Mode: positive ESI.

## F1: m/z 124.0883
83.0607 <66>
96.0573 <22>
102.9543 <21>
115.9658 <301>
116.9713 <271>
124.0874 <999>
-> Ion formula probably C6H10N3+. Retention 12.8 min.

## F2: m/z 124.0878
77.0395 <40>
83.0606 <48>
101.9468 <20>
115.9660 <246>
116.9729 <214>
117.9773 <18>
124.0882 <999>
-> Ion formula probably C6H10N3+. Retention 12.8 min.

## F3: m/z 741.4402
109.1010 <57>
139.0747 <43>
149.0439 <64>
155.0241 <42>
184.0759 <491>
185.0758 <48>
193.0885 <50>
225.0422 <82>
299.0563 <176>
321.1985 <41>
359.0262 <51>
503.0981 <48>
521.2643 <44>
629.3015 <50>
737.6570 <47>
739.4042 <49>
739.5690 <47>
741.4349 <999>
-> Formula: undetermined. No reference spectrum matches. Retention 12.8 min.

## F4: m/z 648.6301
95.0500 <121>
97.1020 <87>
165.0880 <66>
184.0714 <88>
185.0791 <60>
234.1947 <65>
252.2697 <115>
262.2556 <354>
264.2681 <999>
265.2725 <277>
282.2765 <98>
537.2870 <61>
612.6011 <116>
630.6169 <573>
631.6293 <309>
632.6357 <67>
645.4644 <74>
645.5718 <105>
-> Ion formula C42H82NO3+; adduct and structure open. Retention 12.8 min.

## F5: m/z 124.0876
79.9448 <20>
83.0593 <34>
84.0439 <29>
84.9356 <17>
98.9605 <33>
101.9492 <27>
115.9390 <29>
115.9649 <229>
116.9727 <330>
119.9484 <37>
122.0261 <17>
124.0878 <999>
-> Ion formula probably C6H10N3+. Retention 12.8 min.

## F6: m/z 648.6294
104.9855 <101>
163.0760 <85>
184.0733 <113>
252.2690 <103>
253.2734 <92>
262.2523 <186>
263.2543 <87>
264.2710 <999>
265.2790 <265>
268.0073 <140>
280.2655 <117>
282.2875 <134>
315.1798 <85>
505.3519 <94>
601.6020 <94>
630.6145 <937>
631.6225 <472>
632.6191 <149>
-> Ion C42H82NO3+, likely [M+H]+ of C42H81NO3; structure open. Retention 12.8 min.

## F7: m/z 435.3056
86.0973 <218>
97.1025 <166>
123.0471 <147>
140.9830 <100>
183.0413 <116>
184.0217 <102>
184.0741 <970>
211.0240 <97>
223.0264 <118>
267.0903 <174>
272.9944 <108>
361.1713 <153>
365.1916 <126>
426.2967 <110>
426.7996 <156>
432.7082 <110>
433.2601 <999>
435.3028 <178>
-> Formula: undetermined. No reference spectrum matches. Retention 12.8 min.

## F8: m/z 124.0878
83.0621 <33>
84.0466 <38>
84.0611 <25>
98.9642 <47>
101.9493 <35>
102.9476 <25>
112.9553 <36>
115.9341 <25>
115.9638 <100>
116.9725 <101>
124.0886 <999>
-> Ion formula probably C6H10N3+. A better scan would help confirm this. Retention 12.8 min.

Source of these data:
Instrument: maXis 4G
Run type: blank
Data set: GF vs SPF murine portal peripheral blood
